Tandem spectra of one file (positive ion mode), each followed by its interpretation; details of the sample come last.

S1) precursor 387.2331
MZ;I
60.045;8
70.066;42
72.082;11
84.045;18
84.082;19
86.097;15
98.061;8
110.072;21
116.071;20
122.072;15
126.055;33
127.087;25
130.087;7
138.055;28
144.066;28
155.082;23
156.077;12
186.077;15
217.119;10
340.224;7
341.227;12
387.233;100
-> Small ions: 156.077 C6H10N3O2+, 144.066 C6H10NO3+, 130.087 C6H12NO2+, 122.072 C6H8N3+, 116.071 C5H10NO2+, 98.061 C5H8NO+, 86.097 C5H12N+, 84.082 C5H10N+, 84.045 C4H6NO+, 72.082 C4H10N+, 70.066 C4H8N+, 60.045 C2H6NO+. Often a marker: 86.097 (leucine or isoleucine immonium), 84.082 (lysine or pipecolate immonium), 84.045 (glutamate or glutamine fragment); isomers are possible. Tentative formulas, best first: C19H35N2O4S+ (score 0.12, explains 86%). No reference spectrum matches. Elutes at 481 s.

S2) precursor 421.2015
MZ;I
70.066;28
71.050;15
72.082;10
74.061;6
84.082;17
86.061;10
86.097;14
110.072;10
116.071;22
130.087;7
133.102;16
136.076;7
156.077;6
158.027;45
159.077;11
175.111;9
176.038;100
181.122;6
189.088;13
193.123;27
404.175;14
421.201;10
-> Mass differences fit NH3 to 404.175. Small ions: 159.077 C6H11N2O3+, 156.077 C6H10N3O2+, 133.102 C10H13+, 130.087 C6H12NO2+, 116.071 C5H10NO2+, 86.097 C5H12N+, 86.061 C4H8NO+, 84.082 C5H10N+, 74.061 C3H8NO+, 72.082 C4H10N+, 71.050 C4H7O+, 70.066 C4H8N+. Often a marker: 84.082 (lysine or pipecolate immonium), 70.066 (proline immonium); isomers are possible. Tentative formulas, best first: C19H29N6O3S+ (score 0.22, explains 100%). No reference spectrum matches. Elutes at 486 s.

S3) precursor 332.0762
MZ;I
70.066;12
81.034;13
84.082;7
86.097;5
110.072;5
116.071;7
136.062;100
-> [M+H]+ of C10H14N5O6P, probably Deoxyadenosine monophosphate, Nc1ncnc2c1ncn2C1CC(O)C(COP(=O)(O)O)O1. Elutes at 472 s.
Peak formulas, by exact mass: 70.066 = C4H8N+; 81.034 = C5H5O+; 84.082 = C5H10N+; 86.097 = C5H12N+; 110.072 = C5H8N3+; 116.071 = C5H10NO2+; 136.062 = C5H6N5+ protonated adenine
Ranked candidates for C10H14N5O6P [M+H]+: Deoxyadenosine monophosphate, Nc1ncnc2c1ncn2C1CC(O)C(COP(=O)(O)O)O1 (0.85); none of these (0.15)

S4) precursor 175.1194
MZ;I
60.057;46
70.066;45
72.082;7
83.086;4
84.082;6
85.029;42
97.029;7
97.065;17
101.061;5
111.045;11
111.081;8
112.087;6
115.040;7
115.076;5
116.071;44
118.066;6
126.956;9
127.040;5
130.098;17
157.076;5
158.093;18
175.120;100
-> [M+H]+ of C6H14N4O2, probably Arginine, NC(N)=NCCCC(N)C(=O)O. Elutes at 471 s.
Peak formulas, by exact mass: 70.066 = C4H8N+; 72.082 = C4H10N+; 84.082 = C5H10N+; 85.029 = C4H5O2+; 112.087 = C5H10N3+; 116.071 = C5H10NO2+ (piece *CCCC(N)C(=O)O); 130.098 = C5H12N3O+; 158.093 = C6H12N3O2+; 175.120 = precursor
Ranked candidates for C6H14N4O2 [M+H]+: Arginine, NC(N)=NCCCC(N)C(=O)O (0.78); none of these (0.22)

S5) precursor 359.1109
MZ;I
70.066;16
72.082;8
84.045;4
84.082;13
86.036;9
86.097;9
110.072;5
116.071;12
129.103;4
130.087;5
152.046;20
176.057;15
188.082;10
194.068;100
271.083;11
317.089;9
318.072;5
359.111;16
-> Small ions: 152.046 C6H6N3O2+, 116.071 C5H10NO2+, 86.097 C5H12N+, 84.082 C5H10N+, 72.082 C4H10N+, 70.066 C4H8N+. Often a marker: 70.066 (proline immonium); isomers are possible. Tentative formulas, best first: C15H15N6O5+ (score 0.48, explains 100%). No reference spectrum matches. Elutes at 466 s.

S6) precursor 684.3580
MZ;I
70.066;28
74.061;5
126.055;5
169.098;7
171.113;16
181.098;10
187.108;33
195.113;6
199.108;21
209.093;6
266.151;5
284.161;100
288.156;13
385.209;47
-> Small ions: 126.055 C6H8NO2+, 74.061 C3H8NO+, 70.066 C4H8N+. Often a marker: 70.066 (proline immonium); isomers are possible. Formula: undetermined. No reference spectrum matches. Elutes at 469 s.

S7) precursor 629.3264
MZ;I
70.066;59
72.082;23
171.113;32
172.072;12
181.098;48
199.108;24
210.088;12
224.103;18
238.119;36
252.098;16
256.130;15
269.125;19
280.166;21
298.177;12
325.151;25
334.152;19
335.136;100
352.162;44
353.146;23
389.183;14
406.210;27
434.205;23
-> Small ions: 172.072 C6H10N3O3+, 72.082 C4H10N+, 70.066 C4H8N+. Often a marker: 70.066 (proline immonium); isomers are possible. Formula: undetermined. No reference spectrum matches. Elutes at 467 s.

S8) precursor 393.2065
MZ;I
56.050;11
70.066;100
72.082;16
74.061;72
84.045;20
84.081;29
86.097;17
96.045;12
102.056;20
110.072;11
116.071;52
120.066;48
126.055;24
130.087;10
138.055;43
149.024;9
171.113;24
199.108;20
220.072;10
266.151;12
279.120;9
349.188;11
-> Small ions: 120.066 C4H10NO3+, 116.071 C5H10NO2+, 110.072 C5H8N3+, 102.056 C4H8NO2+, 96.045 C5H6NO+, 86.097 C5H12N+, 84.081 C5H10N+, 84.045 C4H6NO+, 74.061 C3H8NO+, 72.082 C4H10N+, 70.066 C4H8N+, 56.050 C3H6N+. Often a marker: 86.097 (leucine or isoleucine immonium), 84.081 (lysine or pipecolate immonium), 84.045 (glutamate or glutamine fragment); isomers are possible. Tentative formulas, best first: C17H33N2O6S+ (score 0.14, explains 87%). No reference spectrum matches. Elutes at 472 s.

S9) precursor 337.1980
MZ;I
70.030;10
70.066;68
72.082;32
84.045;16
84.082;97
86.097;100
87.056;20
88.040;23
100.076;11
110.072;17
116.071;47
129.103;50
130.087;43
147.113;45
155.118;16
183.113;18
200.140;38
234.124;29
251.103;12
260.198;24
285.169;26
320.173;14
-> Mass differences fit NH3 to 320.173. Tentative formulas, best first: C15H33N2O2S2+ (score 0.53, explains 82%); C15H25N6O3+ (score 0.23, explains 100%). Top candidate: [M+H]+ of C15H32N2O2S2. Assuming C15H33N2O2S2+: main product ions: 320.173 C15H30NO2S2+, 183.113 C9H15N2O2+, 155.118 C8H15N2O+, 147.113 C6H15N2O2+, 130.087 C6H12NO2+, 129.103 C6H13N2O+, 116.071 C5H10NO2+, 100.076 C5H10NO+, 88.040 C3H6NO2+, 87.056 C3H7N2O+, 86.097 C5H12N+, 84.082 C5H10N+, 84.045 C4H6NO+, 72.082 C4H10N+, 70.066 C4H8N+, 70.030 C3H4NO+. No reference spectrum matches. Elutes at 479 s.

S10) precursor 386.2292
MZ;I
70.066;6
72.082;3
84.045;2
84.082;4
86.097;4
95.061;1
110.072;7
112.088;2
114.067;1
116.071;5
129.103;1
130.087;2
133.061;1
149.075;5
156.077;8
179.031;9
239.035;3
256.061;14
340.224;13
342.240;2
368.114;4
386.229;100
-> Mass differences fit CO2 to 342.240, CH2O2 to 340.224. Small ions: 156.077 C6H10N3O2+, 116.071 C5H10NO2+, 110.072 C5H8N3+, 95.061 C5H7N2+, 86.097 C5H12N+, 84.082 C5H10N+, 84.045 C4H6NO+, 72.082 C4H10N+, 70.066 C4H8N+. Often a marker: 110.072 (histidine immonium), 84.082 (lysine or pipecolate immonium), 70.066 (proline immonium); isomers are possible. Formula: undetermined. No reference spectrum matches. Elutes at 478 s.

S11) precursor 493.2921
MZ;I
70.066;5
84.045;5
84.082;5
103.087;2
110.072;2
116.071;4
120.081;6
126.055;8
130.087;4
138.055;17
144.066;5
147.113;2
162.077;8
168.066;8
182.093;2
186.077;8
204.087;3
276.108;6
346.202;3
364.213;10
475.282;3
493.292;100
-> Mass differences fit H2O to 475.282. Tentative formulas, best first: C26H41N2O7+ (score 0.73, explains 93%). Top candidate: [M+H]+ of C26H40N2O7. Assuming C26H41N2O7+: peaks explained: 475.282 C26H39N2O6+, 364.213 C20H30NO5+, 346.202 C20H28NO4+, 276.108 C11H18NO7+, 204.087 C8H14NO5+, 186.077 C8H12NO4+, 168.066 C8H10NO3+, 162.077 C6H12NO4+, 147.113 C6H15N2O2+, 144.066 C6H10NO3+, 138.055 C7H8NO2+, 130.087 C6H12NO2+, 126.055 C6H8NO2+, 120.081 C8H10N+, 116.071 C5H10NO2+, 103.087 C4H11N2O+, 84.082 C5H10N+, 84.045 C4H6NO+, 70.066 C4H8N+. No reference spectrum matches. Elutes at 476 s.

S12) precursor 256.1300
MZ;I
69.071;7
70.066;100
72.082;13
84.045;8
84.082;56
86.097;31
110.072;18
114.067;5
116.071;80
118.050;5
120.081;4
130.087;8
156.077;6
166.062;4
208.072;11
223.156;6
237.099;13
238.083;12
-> Best ion formula, uncertain: C11H18N3O4+. Possibly formed in the source. Elutes at 475 s.
Peak formulas, by exact mass: 69.071 = C5H9+; 70.066 = C4H8N+; 72.082 = C4H10N+; 84.045 = C4H6NO+; 84.082 = C5H10N+; 86.097 = C5H12N+; 110.072 = C5H8N3+; 114.067 = C4H8N3O+; 116.071 = C5H10NO2+; 118.050 = C4H8NO3+; 120.081 = C8H10N+; 130.087 = C6H12NO2+; 156.077 = C6H10N3O2+; 166.062 = C7H8N3O2+; 208.072 = C9H10N3O3+

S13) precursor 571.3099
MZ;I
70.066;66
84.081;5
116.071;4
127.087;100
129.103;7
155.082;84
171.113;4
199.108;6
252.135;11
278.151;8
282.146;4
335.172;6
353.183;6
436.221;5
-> Ion C25H43N6O9+, likely [M+H]+ of C25H42N6O9; structure open. Likely class: Polypeptides. Elutes at 488 s.
Peak formulas, by exact mass: 70.066 = C4H8N+; 84.081 = C5H10N+; 116.071 = C5H10NO2+; 127.087 = C6H11N2O+; 129.103 = C6H13N2O+; 155.082 = C7H11N2O2+; 171.113 = C8H15N2O2+; 199.108 = C9H15N2O3+; 252.135 = C12H18N3O3+; 278.151 = C14H20N3O3+; 282.146 = C13H20N3O4+; 436.221 = C20H30N5O6+
Ranked candidates for C25H42N6O9 [M+H]+: CC(C)C(NC(=O)C(NC(=O)C(NC(=O)C1CCCN1C(=O)C1CCCN1C(=O)CN)C(C)O)C(C)O)C(=O)O (in silico) (0.15); none of these (0.85)

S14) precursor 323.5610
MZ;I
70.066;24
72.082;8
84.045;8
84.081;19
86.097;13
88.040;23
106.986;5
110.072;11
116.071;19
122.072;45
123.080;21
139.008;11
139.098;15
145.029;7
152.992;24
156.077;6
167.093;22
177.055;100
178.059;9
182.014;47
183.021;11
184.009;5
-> Small ions: 122.072 C6H8N3+, 116.071 C5H10NO2+, 110.072 C5H8N3+, 88.040 C3H6NO2+, 86.097 C5H12N+, 84.081 C5H10N+, 84.045 C4H6NO+, 72.082 C4H10N+, 70.066 C4H8N+. Often a marker: 84.081 (lysine or pipecolate immonium), 70.066 (proline immonium); isomers are possible. Formula: undetermined. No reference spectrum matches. Elutes at 487 s.

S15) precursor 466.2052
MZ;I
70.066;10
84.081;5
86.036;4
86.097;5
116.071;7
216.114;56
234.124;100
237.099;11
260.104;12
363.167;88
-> Best ion formula, uncertain: C19H28N7O7+. This ion alone may not settle the call. Elutes at 481 s.
Peak formulas, by exact mass: 70.066 = C4H8N+; 84.081 = C5H10N+; 86.097 = C5H12N+; 116.071 = C5H10NO2+; 216.114 = C12H14N3O+; 234.124 = C12H16N3O2+; 260.104 = C13H14N3O3+

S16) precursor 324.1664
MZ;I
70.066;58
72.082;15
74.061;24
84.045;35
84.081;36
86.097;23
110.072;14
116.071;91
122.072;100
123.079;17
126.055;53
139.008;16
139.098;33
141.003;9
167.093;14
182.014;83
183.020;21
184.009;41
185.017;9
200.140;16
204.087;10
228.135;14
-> Small ions: 139.098 C6H11N4+, 122.072 C6H8N3+, 116.071 C5H10NO2+, 110.072 C5H8N3+, 86.097 C5H12N+, 84.081 C5H10N+, 84.045 C4H6NO+, 74.061 C3H8NO+, 72.082 C4H10N+, 70.066 C4H8N+. Often a marker: 86.097 (leucine or isoleucine immonium), 84.081 (lysine or pipecolate immonium), 84.045 (glutamate or glutamine fragment); isomers are possible. Formula: undetermined. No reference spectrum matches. Elutes at 478 s.

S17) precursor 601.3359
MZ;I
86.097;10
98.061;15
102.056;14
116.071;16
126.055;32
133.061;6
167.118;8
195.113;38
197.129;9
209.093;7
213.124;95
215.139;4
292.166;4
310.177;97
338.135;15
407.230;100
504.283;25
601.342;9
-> Likely O=C(O)C1CCCN1C(=O)C1CCCN1C(=O)C1CCCN1C(=O)C1CCCN1C(=O)C1CCCN1C(=O)C1CCCN1 or a close isomer (C30H44N6O7, [M+H]+). Elutes at 471 s.
Peak formulas, by exact mass: 86.097 = C5H12N+; 98.061 = C5H8NO+; 102.056 = C4H8NO2+; 116.071 = C5H10NO2+; 126.055 = C6H8NO2+; 133.061 = C4H9N2O3+; 167.118 = C9H15N2O+; 195.113 = C10H15N2O2+; 197.129 = C10H17N2O2+; 209.093 = C10H13N2O3+; 213.124 = C10H17N2O3+; 215.139 = C10H19N2O3+; 292.166 = C15H22N3O3+; 310.177 = C15H24N3O4+; 338.135 = C15H20N3O6+; 407.230 = C20H31N4O5+; 504.283 = C25H38N5O6+; 601.342 = precursor
Ranked candidates for C30H44N6O7 [M+H]+: O=C(O)C1CCCN1C(=O)C1CCCN1C(=O)C1CCCN1C(=O)C1CCCN1C(=O)C1CCCN1C(=O)C1CCCN1 (0.73); none of these (0.27)

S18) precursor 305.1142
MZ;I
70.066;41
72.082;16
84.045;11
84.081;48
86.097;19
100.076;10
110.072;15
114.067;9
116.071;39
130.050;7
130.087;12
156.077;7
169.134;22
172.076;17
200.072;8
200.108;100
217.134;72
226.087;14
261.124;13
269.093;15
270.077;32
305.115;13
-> Best ion formula, uncertain: C15H17N2O5+. Elutes at 485 s.
Peak formulas, by exact mass: 70.066 = C4H8N+; 72.082 = C4H10N+; 84.045 = C4H6NO+; 84.081 = C5H10N+; 86.097 = C5H12N+; 100.076 = C5H10NO+; 116.071 = C5H10NO2+; 130.050 = C5H8NO3+; 130.087 = C6H12NO2+; 172.076 = C11H10NO+; 200.072 = C12H10NO2+; 200.108 = C13H14NO+; 217.134 = C13H17N2O+; 226.087 = C14H12NO2+; 261.124 = C14H17N2O3+; 269.093 = C15H13N2O3+; 270.077 = C15H12NO4+; 305.115 = precursor

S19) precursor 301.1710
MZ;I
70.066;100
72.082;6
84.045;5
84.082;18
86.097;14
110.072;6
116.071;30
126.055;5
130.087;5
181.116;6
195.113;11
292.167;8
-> Small ions: 116.071 C5H10NO2+, 86.097 C5H12N+, 84.082 C5H10N+, 72.082 C4H10N+, 70.066 C4H8N+. Often a marker: 84.082 (lysine or pipecolate immonium), 70.066 (proline immonium); isomers are possible. Formula: undetermined. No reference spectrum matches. Elutes at 485 s.

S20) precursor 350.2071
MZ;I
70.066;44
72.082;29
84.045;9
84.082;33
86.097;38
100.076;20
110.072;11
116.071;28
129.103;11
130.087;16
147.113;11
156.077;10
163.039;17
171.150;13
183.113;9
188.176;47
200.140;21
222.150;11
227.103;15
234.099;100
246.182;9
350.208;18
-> Ion C18H28N3O4+, likely [M+H]+ of C18H27N3O4; structure open. Elutes at 477 s.
Peak formulas, by exact mass: 70.066 = C4H8N+; 72.082 = C4H10N+; 84.045 = C4H6NO+; 84.082 = C5H10N+; 86.097 = C5H12N+; 100.076 = C5H10NO+; 110.072 = C5H8N3+; 116.071 = C5H10NO2+; 129.103 = C6H13N2O+; 130.087 = C6H12NO2+; 147.113 = C6H15N2O2+; 156.077 = C6H10N3O2+; 163.039 = C9H7O3+; 171.150 = C9H19N2O+; 183.113 = C9H15N2O2+; 188.176 = C9H22N3O+; 200.140 = C9H18N3O2+; 222.150 = C13H20NO2+; 227.103 = C10H15N2O4+; 246.182 = C11H24N3O3+; 350.208 = precursor
Ranked candidates for C18H27N3O4 [M+H]+: CC(=O)NCCCNCCCCNC(=O)C=Cc1ccc(O)c(O)c1 (in silico) (0.13); none of these (0.87)

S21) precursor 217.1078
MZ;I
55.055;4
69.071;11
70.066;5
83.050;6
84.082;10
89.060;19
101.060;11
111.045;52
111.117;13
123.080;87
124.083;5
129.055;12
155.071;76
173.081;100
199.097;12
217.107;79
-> Mass differences fit H2O to 199.097. Small ions: 111.117 C8H15+, 111.045 C6H7O2+, 101.060 C5H9O2+, 89.060 C4H9O2+, 84.082 C5H10N+, 83.050 C5H7O+, 69.071 C5H9+. Often a marker: 89.060 (polyethylene glycol unit); isomers are possible. Formula: undetermined. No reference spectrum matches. Elutes at 467 s.

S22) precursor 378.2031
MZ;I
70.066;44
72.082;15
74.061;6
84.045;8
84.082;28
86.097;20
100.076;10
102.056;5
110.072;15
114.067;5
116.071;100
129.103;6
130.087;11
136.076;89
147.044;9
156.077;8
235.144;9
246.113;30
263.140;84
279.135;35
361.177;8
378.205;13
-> Tentatively Val-Tyr-Pro, CC(C)C(N)C(=O)NC(Cc1ccc(O)cc1)C(=O)N1CCCC1C(=O)O or a related isomer (C19H27N3O5, [M+H]+). Likely class: Carboxylic acids and derivatives. Elutes at 482 s.
Peak formulas, by exact mass: 70.066 = C4H8N+; 72.082 = C4H10N+; 74.061 = C3H8NO+; 84.045 = C4H6NO+; 84.082 = C5H10N+; 86.097 = C5H12N+; 100.076 = C5H10NO+; 102.056 = C4H8NO2+; 110.072 = C5H8N3+; 114.067 = C4H8N3O+; 116.071 = C5H10NO2+; 129.103 = C6H13N2O+; 130.087 = C6H12NO2+; 136.076 = C8H10NO+; 147.044 = C9H7O2+; 156.077 = C6H10N3O2+; 235.144 = C13H19N2O2+; 246.113 = C14H16NO3+; 263.140 = C14H19N2O3+; 279.135 = C14H19N2O4+; 361.177 = C19H25N2O5+; 378.205 = precursor
Ranked candidates for C19H27N3O5 [M+H]+: Val-Tyr-Pro, CC(C)C(N)C(=O)NC(Cc1ccc(O)cc1)C(=O)N1CCCC1C(=O)O (0.08); Tyr-Val-Pro, CC(C)C(NC(=O)C(N)Cc1ccc(O)cc1)C(=O)N1CCCC1C(=O)O (0.07); none of these (0.85)

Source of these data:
Species: Mus musculus
Acquired on: Q-Exactive
Study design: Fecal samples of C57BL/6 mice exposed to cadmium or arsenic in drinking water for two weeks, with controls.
Sample metadata: method: nanoLC Q-Exactive positive DDA; strain: C57BL/6; medium: drinking water; time: 2 weeks exposure; material: feces
Dataset: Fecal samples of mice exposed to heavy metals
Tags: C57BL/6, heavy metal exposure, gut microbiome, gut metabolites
